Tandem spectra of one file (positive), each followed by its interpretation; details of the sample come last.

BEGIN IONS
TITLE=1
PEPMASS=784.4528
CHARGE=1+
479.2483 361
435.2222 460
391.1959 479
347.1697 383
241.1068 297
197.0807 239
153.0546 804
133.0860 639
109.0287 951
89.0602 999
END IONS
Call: Low-mass fragments fit 153.0546 C8H9O3+, 133.0860 C6H13O3+, 109.0287 C6H5O2+, 89.0602 C4H9O2+. RT = 147 s

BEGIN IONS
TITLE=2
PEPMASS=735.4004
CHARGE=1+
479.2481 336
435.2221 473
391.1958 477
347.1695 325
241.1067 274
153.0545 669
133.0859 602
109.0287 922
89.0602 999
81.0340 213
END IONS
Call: Low-mass fragments fit 133.0859 C6H13O3+, 109.0287 C6H5O2+, 89.0602 C4H9O2+, 81.0340 C5H5O+. RT = 148 s

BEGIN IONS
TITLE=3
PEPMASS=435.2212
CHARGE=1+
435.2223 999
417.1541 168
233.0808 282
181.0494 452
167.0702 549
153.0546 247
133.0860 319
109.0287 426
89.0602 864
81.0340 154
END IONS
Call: Low-mass fragments fit 153.0546 C8H9O3+, 133.0860 C6H13O3+, 109.0287 C6H5O2+, 89.0602 C4H9O2+, 81.0340 C5H5O+. RT = 148 s

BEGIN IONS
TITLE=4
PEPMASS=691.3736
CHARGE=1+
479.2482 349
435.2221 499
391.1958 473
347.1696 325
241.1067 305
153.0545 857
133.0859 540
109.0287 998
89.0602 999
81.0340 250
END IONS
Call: Low-mass fragments fit 133.0859 C6H13O3+, 109.0287 C6H5O2+, 89.0602 C4H9O2+, 81.0340 C5H5O+. RT = 150 s

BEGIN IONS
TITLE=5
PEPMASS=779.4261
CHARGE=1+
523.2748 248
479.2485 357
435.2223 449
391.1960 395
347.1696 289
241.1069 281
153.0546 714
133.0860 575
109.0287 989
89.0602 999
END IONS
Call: Low-mass fragments fit 153.0546 C8H9O3+, 133.0860 C6H13O3+, 109.0287 C6H5O2+, 89.0602 C4H9O2+. RT = 153 s

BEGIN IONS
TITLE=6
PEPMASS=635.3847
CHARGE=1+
181.0494 31
177.1120 150 C8H17O4+
153.0545 33
134.0893 43
133.0860 619 C6H13O3+
131.0703 40 C6H11O3+
109.0286 31
90.0635 45
89.0602 999 C4H9O2+
87.0446 149 C4H7O2+
END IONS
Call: Likely HO-PEG14-OH, OCCOCCOCCOCCOCCOCCOCCOCCOCCOCCOCCOCCOCCOCCO (C28H58O15, [M+H]+). Likely class: Organooxygen compounds. (p = 0.82). RT = 155 s.
Candidates for C28H58O15 [M+H]+, with the chance of each: HO-PEG14-OH, OCCOCCOCCOCCOCCOCCOCCOCCOCCOCCOCCOCCOCCOCCO (82%) | other (18%)

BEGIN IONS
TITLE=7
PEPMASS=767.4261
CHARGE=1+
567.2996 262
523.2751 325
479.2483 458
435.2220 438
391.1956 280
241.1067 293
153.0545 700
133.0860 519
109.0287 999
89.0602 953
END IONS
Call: Low-mass fragments fit 153.0545 C8H9O3+, 133.0860 C6H13O3+, 109.0287 C6H5O2+, 89.0602 C4H9O2+. RT = 155 s

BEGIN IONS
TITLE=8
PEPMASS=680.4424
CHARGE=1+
680.4427 79 precursor
221.1381 39
181.0494 67 C9H9O4+
177.1120 205 C8H17O4+
134.0892 61
133.0859 672 C6H13O3+
131.0703 47 C6H11O3+
90.0635 53
89.0602 999 C4H9O2+
87.0446 153 C4H7O2+
END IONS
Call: Likely formula C30H62O15 ([M+NH4]+, ion C30H66NO15+). Likely class: Organooxygen compounds. (p = 0.86). RT = 156 s.
Candidates for C30H62O15 [M+NH4]+, with the chance of each: CCOCCOCCOCCOCCOCCOCCOCCOCCOCCOCCOCCOCCOCCOCCO (43%) | OCCOCCOCCOCCOCCOCCOCCCCOCCOCCOCCOCCOCCOCCOCCO (17%) | other (40%)

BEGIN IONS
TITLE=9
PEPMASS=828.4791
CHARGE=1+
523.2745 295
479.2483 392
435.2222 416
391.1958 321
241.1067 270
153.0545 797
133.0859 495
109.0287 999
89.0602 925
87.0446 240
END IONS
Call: Low-mass fragments fit 133.0859 C6H13O3+, 109.0287 C6H5O2+, 89.0602 C4H9O2+, 87.0446 C4H7O2+. RT = 156 s

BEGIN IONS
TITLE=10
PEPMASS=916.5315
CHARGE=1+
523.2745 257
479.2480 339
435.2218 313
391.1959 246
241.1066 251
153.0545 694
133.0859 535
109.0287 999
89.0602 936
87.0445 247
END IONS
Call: Low-mass fragments fit 133.0859 C6H13O3+, 109.0287 C6H5O2+, 89.0602 C4H9O2+, 87.0445 C4H7O2+. RT = 159 s

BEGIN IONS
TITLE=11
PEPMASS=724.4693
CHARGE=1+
724.4684 106 precursor
679.4102 60 C30H63O16+ loss of C2H7N
177.1120 233 C8H17O4+
175.0967 46 C8H15O4+
134.0894 66
133.0860 723 C6H13O3+
131.0703 59 C6H11O3+
90.0635 54
89.0602 999 C4H9O2+
87.0446 175 C4H7O2+
END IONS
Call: Ion formula probably C32H70NO16+. (p = 0.59). RT = 159 s.
Candidates for C32H66O16 [M+NH4]+, with the chance of each: OCCOCCOCCOCCOCCOCCOCCOCCCCOCCOCCOCCOCCOCCOCCOCCO (in silico) (11%) | CCOCCOCCOCCOCCOCCOCCOCCOCCOCCOCCOCCOCCOCCOCCOCCO (4%) | other (85%)

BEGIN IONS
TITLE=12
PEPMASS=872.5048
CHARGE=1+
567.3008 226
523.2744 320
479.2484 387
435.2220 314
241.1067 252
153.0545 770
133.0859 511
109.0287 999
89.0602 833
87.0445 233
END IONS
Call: Low-mass fragments fit 133.0859 C6H13O3+, 109.0287 C6H5O2+, 89.0602 C4H9O2+, 87.0445 C4H7O2+. RT = 160 s

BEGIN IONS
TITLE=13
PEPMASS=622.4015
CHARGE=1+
605.3737 77 C27H57O14+ loss of NH3
295.1376 126
181.0494 115 C9H9O4+
177.1120 182 C8H17O4+
147.1014 373 C7H15O3+
147.0470 67
133.0860 685 C6H13O3+
103.0757 999 C5H11O2+
89.0602 998 C4H9O2+
87.0446 165 C4H7O2+
END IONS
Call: Tentatively COCCOCCOCCOCCOCCOCCOCCOCCOCCOCCOCCOCCOCCO (C27H56O14, [M+NH4]+). Likely class: Organooxygen compounds. (p = 0.64). RT = 166 s.
Candidates for C27H56O14 [M+NH4]+, with the chance of each: COCCOCCOCCOCCOCCOCCOCCOCCOCCOCCOCCOCCOCCO (64%) | other (36%)

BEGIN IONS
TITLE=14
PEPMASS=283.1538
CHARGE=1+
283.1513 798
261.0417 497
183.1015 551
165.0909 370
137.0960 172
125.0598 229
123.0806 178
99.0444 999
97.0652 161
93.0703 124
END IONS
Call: Losses from the precursor: C6H10O4 to 137.0960. Low-mass fragments fit 137.0960 C9H13O+, 125.0598 C7H9O2+, 123.0806 C8H11O+, 99.0444 C5H7O2+, 97.0652 C6H9O+, 93.0703 C7H9+. RT = 167 s

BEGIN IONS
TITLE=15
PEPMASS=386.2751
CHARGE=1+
370.2520 63
369.2482 247 C17H37O8+ loss of NH3
235.0963 102
177.1121 160 C8H17O4+
175.1329 156 C9H19O3+
151.0389 70 C8H7O3+
133.0860 480 C6H13O3+
131.1068 333 C7H15O2+
89.0603 999 C4H9O2+
87.0810 190 C5H11O+
END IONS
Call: Likely formula C17H36O8 ([M+NH4]+, ion C17H40NO8+). Likely class: Organooxygen compounds. (p = 0.88). RT = 171 s.
Candidates for C17H36O8 [M+NH4]+, with the chance of each: CCCOCCOCCOCCOCCOCCOCCOCCO (31%) | CC(C)OCCOCCOCCOCCOCCOCCOCCO (16%) | other (53%)

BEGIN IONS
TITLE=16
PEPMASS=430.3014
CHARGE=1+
413.2743 160 C19H41O9+ loss of NH3
177.1121 151 C8H17O4+
175.1328 126 C9H19O3+
133.0860 447 C6H13O3+
131.1067 332 C7H15O2+
117.0912 51 C6H13O2+
90.0634 49
89.0602 999 C4H9O2+
87.0809 188 C5H11O+
87.0446 35
END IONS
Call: Tentatively CCCOCCOCCOCCOCCOCCOCCOCCOCCO (C19H40O9, [M+NH4]+). Likely class: Organooxygen compounds. (p = 0.55). RT = 177 s.
Candidates for C19H40O9 [M+NH4]+, with the chance of each: CCCOCCOCCOCCOCCOCCOCCOCCOCCO (55%) | CC(C)OCCOCCOCCOCCOCCOCCOCCOCCO (7%) | other (38%)

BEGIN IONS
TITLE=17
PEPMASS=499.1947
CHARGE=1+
499.1933 999 precursor
185.0813 33 C9H13O4+
181.0493 105 C9H9O4+
161.0616 22
153.0565 24
153.0444 24
152.0424 74
151.0390 189 C8H7O3+
139.0391 34 C7H7O3+
137.0615 31
END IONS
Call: Ion formula probably C25H32NaO9+. This ion alone may not settle the call. (p = 0.63). RT = 177 s

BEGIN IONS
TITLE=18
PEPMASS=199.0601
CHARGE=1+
183.1492 94
181.0496 54 C9H9O4+ loss of H2O
156.1382 170
155.0702 248 C8H11O3+ loss of CO2
141.0520 89
140.0468 999 C7H8O3+•
123.0806 45
123.0442 180 C7H7O2+ loss of C2H4O3
100.0760 39
95.0496 255 C6H7O+ loss of C3H4O4
END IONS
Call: Tentatively Syringic acid, COc1cc(C(=O)O)cc(OC)c1O (C9H10O5, [M+H]+). Likely class: Benzene and substituted derivatives. (p = 0.68). RT = 177 s.
Candidates for C9H10O5 [M+H]+, with the chance of each: Syringic acid, COc1cc(C(=O)O)cc(OC)c1O (68%) | other (32%)

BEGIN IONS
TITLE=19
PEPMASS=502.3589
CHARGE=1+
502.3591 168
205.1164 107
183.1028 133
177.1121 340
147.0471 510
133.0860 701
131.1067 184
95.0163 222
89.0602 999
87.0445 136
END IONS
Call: Low-mass fragments fit 133.0860 C6H13O3+, 131.1067 C7H15O2+, 89.0602 C4H9O2+, 87.0445 C4H7O2+. RT = 181 s

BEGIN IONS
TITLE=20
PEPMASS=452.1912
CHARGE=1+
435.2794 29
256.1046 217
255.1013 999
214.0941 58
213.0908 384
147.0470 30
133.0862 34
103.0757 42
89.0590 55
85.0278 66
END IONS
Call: Low-mass fragments fit 85.0278 C4H5O2+. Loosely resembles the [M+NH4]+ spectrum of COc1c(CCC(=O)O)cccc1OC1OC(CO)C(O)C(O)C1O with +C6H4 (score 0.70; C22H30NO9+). RT = 181 s

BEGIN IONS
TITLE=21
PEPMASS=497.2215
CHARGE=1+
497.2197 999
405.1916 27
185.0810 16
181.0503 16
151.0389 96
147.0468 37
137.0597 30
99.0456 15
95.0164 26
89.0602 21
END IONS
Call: Low-mass fragments fit 89.0602 C4H9O2+. RT = 183 s

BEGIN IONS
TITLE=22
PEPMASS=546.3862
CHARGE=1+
546.3846 208 precursor
227.1277 155 C12H19O4+
177.1121 227 C8H17O4+
175.1329 122 C9H19O3+
147.0470 123
133.0860 587 C6H13O3+
131.1066 242 C7H15O2+
89.0602 999 C4H9O2+
87.0810 118 C5H11O+
87.0446 144 C4H7O2+
END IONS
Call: Likely formula C25H52O11 ([M+NH4]+, ion C25H56NO11+). Likely class: Organooxygen compounds. (p = 0.77). RT = 184 s

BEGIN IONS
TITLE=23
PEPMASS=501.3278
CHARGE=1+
177.1119 79 C8H17O4+
175.1332 62 C9H19O3+
147.0471 155
133.0860 373 C6H13O3+
131.1067 209 C7H15O2+
117.0912 60 C6H13O2+
95.0164 103
89.0602 999 C4H9O2+
87.0810 165 C5H11O+
87.0446 76 C4H7O2+
END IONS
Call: Ion formula probably C23H49O11+. (p = 0.59). RT = 185 s.
Candidates for C23H48O11 [M+H]+, with the chance of each: CCCOCCOCCOCCOCCOCCOCCOCCOCCOCCOCCO (15%) | CC(C)OCCOCCOCCOCCOCCOCCOCCOCCOCCOCCO (13%) | other (72%)

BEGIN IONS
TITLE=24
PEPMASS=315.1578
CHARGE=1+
280.1408 243
279.1375 999 C19H19O2+ loss of 2 H2O
241.0858 101 C15H13O3+ loss of C4H10O
237.0908 255 C16H13O2+ loss of C3H10O2
225.0909 301 C15H13O2+ loss of C4H10O2
212.0786 135
211.0752 688 C14H11O2+ loss of C5H12O2
149.0597 135 C9H9O2+ loss of C10H14O2
109.0651 102 C7H9O+
107.0494 150 C7H7O+
END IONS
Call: Tentatively Oc1ccc2cc1Oc1ccc(cc1)CCC(O)CC(O)CC2 or a related isomer (C19H22O4, [M+H]+). (p = 0.51). RT = 187 s.
Candidates for C19H22O4 [M+H]+, with the chance of each: Oc1ccc2cc1Oc1ccc(cc1)CCC(O)CC(O)CC2 (16%) | Oc1ccc2cc1Oc1ccc(cc1)CCCCC(O)C(O)C2 (in silico) (4%) | Oc1ccc2cc1Oc1ccc(cc1)C(O)CCCC(O)CC2 (4%) | Oc1ccc2cc1Oc1ccc(cc1)C(O)CC(O)CCCC2 (3%) | other (73%)

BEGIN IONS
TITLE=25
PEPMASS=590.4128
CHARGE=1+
590.4121 220 precursor
545.3511 60
177.1122 175 C8H17O4+
175.1328 114 C9H19O3+
133.0860 562 C6H13O3+
131.1067 271 C7H15O2+
117.0913 66 C6H13O2+
89.0602 999 C4H9O2+
87.0810 160 C5H11O+
87.0446 122 C4H7O2+
END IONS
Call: Likely formula C27H56O12 ([M+NH4]+, ion C27H60NO12+). Likely class: Organooxygen compounds. (p = 0.71). RT = 189 s.
Candidates for C27H56O12 [M+NH4]+, with the chance of each: CC(CO)OCC(C)OCC(C)OCC(C)OCC(C)OCCOCCOCCOCCOCCOCCO (in silico) (13%) | CCC(C)COCCOCCOCCOCCOCCOCCOCCOCCOCCOCCOCCO (7%) | CCCCCOCCOCCOCCOCCOCCOCCOCCOCCOCCOCCOCCO (3%) | other (77%)

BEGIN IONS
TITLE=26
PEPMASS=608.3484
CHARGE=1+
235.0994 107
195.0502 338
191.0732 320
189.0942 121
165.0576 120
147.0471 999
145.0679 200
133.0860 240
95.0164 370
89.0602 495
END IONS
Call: Low-mass fragments fit 133.0860 C6H13O3+, 89.0602 C4H9O2+. RT = 189 s

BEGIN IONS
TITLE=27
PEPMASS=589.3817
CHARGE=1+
195.0534 95
177.1123 90 C8H17O4+
175.1332 70 C9H19O3+
147.0471 175
133.0860 395 C6H13O3+
131.1067 193 C7H15O2+
95.0163 156
89.0602 999 C4H9O2+
87.0810 146 C5H11O+
87.0446 119 C4H7O2+
END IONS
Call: Ion formula probably C27H57O13+. This ion alone may not settle the call. (p = 0.55). RT = 192 s

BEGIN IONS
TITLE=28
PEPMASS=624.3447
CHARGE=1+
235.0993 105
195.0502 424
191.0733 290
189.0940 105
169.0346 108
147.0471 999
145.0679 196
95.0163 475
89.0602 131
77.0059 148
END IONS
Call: Low-mass fragments fit 89.0602 C4H9O2+. RT = 192 s

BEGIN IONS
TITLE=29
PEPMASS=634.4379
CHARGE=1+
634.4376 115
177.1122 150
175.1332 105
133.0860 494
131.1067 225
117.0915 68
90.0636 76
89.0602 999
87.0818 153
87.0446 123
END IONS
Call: Low-mass fragments fit 133.0860 C6H13O3+, 131.1067 C7H15O2+, 117.0915 C6H13O2+, 89.0602 C4H9O2+, 87.0446 C4H7O2+. RT = 192 s

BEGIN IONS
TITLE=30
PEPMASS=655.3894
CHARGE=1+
655.3870 999 precursor
184.0759 7
181.0494 33 C9H9O4+
151.0390 38 C8H7O3+
147.0473 8
137.0598 10 C8H9O2+
133.0860 11 C6H13O3+
89.0601 18 C4H9O2+
81.0347 8
79.0556 6
END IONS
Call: Ion formula probably C29H60NaO14+. This ion alone may not settle the call. (p = 0.69). RT = 193 s

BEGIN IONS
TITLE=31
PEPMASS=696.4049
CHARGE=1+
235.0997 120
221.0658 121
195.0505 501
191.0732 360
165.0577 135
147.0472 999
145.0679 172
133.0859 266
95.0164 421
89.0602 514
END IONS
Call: Low-mass fragments fit 133.0859 C6H13O3+, 89.0602 C4H9O2+. RT = 194 s

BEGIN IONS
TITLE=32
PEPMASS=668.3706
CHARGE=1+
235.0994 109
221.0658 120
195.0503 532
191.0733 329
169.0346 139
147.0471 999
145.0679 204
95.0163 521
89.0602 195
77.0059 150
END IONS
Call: Low-mass fragments fit 89.0602 C4H9O2+. RT = 195 s

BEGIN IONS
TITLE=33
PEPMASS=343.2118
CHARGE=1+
182.0528 127
181.0493 999 C9H9O4+ loss of C9H22O2
155.0702 55 C8H11O3+ loss of C10H20O3
140.0468 62
131.0491 102 C9H7O+
109.0650 56 C7H9O+
107.0858 56 C8H11+
107.0494 153 C7H7O+
99.0445 90 C5H7O2+
95.0860 57 C7H11+
END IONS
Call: Ion formula probably C18H31O6+. This ion alone may not settle the call. (p = 0.83). RT = 195 s

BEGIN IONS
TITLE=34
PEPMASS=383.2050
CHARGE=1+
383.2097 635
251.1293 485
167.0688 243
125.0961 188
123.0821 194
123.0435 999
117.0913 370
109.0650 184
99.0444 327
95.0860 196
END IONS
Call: Low-mass fragments fit 125.0961 C8H13O+, 117.0913 C6H13O2+, 109.0650 C7H9O+, 99.0444 C5H7O2+, 95.0860 C7H11+. RT = 196 s

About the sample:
Sample origin: Homo sapiens
Acquired on: Q Exactive
Study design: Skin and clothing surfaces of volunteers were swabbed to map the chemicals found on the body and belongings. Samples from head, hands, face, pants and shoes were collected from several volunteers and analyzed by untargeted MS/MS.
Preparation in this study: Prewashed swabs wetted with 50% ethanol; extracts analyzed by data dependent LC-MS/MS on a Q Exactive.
Run details: extract: 50% ethanol swab; material: skin and surface swab
Data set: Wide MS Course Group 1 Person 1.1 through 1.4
